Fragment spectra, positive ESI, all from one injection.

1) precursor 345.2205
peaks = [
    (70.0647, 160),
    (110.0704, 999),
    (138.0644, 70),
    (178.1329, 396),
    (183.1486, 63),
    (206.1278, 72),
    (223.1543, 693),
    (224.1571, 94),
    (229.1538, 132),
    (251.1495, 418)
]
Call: Likely magnesium adduct ion: MgC13H34N2O5Na+. (p = 0.51). Elutes at 3.7 min.

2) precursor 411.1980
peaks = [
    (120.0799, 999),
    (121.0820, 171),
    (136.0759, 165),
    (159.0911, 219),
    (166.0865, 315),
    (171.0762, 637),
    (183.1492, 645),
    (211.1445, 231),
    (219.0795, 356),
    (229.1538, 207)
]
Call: No confident match or formula. Elutes at 3.7 min.

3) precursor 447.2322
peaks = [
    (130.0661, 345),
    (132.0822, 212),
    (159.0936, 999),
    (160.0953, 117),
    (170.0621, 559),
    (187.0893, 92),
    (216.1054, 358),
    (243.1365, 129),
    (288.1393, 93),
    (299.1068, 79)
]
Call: Candidate ion formulas, none certain: C21H39N2O4S2+ 0.30. Elutes at 3.6 min.

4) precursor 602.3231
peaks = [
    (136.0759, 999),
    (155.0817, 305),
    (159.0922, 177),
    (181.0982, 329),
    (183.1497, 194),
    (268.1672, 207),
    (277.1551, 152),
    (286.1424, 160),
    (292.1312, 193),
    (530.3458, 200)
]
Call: No confident match or formula. Elutes at 3.7 min.

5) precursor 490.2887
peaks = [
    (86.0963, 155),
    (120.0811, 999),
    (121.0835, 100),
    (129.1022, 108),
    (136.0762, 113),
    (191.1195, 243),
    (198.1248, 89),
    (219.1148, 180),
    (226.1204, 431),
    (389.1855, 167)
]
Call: Small ions: 86.0963 C5H12N+. Elutes at 3.6 min.

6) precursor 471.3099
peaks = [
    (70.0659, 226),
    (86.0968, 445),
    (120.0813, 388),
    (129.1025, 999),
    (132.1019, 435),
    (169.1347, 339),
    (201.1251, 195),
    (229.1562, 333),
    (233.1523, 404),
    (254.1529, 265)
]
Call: Small ions: 86.0968 C5H12N+, 70.0659 C4H8N+. Elutes at 3.6 min.

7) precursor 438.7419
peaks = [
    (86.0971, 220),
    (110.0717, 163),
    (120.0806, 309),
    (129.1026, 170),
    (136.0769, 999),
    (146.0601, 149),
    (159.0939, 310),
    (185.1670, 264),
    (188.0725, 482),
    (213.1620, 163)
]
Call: Small ions: 86.0971 C5H12N+. Elutes at 3.6 min.

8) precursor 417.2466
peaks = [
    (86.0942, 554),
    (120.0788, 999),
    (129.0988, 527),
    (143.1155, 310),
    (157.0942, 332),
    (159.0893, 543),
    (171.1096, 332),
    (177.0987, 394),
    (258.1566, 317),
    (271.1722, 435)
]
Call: [M+H]+ of C22H32N4O4; a weak lead is CC(C)CC(NC(=O)C(NC(=O)C(N)Cc1c[nH]c2ccccc12)C(C)C)C(=O)O or something close to it. A better scan would help confirm this. (p = 0.52). Elutes at 3.8 min.
Annotated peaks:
86.0942: C5H12N+
143.1155: C7H15N2O+
157.0942: C7H13N2O2+
159.0893: C10H11N2+
171.1096: C8H15N2O2+
258.1566: C15H20N3O+
271.1722: C12H23N4O3+
Structure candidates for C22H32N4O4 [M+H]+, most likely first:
CC(C)CC(NC(=O)C(NC(=O)C(N)Cc1c[nH]c2ccccc12)C(C)C)C(=O)O, p=0.19
CCC(C)C(NC(=O)C(NC(=O)C(N)Cc1c[nH]c2ccccc12)C(C)C)C(=O)O, p=0.05
none of these, p=0.76

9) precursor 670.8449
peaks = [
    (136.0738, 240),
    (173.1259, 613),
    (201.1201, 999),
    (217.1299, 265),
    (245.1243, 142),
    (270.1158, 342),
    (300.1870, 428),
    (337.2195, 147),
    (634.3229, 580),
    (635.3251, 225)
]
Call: Not annotated. Elutes at 3.8 min.

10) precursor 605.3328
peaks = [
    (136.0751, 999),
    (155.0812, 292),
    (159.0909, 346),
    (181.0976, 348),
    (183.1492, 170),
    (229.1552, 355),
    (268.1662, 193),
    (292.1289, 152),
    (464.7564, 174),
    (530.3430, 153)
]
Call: Not annotated. Elutes at 3.7 min.

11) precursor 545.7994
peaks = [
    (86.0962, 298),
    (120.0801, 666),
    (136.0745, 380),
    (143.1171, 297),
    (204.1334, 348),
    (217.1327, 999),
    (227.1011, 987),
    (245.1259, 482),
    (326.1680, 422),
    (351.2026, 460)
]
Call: Small ions: 86.0962 C5H12N+. Elutes at 3.7 min.

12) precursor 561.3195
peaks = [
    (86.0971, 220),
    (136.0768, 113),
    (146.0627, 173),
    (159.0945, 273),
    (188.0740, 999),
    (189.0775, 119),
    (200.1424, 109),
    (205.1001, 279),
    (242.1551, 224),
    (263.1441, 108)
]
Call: Small ions: 86.0971 C5H12N+. Elutes at 3.6 min.

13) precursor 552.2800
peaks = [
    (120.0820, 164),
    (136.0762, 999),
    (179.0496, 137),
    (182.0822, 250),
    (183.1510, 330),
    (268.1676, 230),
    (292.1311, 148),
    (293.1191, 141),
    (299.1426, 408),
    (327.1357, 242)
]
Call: No annotation. Elutes at 3.6 min.

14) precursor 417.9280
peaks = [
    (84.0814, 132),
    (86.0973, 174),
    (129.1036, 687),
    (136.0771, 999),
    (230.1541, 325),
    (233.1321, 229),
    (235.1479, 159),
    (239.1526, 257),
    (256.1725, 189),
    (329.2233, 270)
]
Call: Small ions: 86.0973 C5H12N+, 84.0814 C5H10N+. Elutes at 3.6 min.

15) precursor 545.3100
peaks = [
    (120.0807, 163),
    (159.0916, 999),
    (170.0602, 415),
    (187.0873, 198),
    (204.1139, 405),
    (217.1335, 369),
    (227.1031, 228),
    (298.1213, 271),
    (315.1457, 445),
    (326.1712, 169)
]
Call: Likely formula C27H40N6O6 ([M+H]+, ion C27H41N6O6+). (p = 0.85). Elutes at 3.7 min.
Annotated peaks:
159.0916: C10H11N2+
170.0602: C11H8NO+
187.0873: C11H11N2O+
217.1335: C13H17N2O+
298.1213: C21H16NO+
315.1457: C16H19N4O3+
Structure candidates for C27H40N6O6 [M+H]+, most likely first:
CC(C)CC(NC(=O)C(NC(=O)C(CCC(N)=O)NC(=O)C(N)Cc1c[nH]c2ccccc12)C(C)C)C(=O)O (in silico), p=0.12
CCC(C)C(NC(=O)C(NC(=O)C(CCC(N)=O)NC(=O)C(N)Cc1c[nH]c2ccccc12)C(C)C)C(=O)O (in silico), p=0.07
none of these, p=0.81

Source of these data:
Organism: Mus musculus
Mass spectrometer: impact
Method: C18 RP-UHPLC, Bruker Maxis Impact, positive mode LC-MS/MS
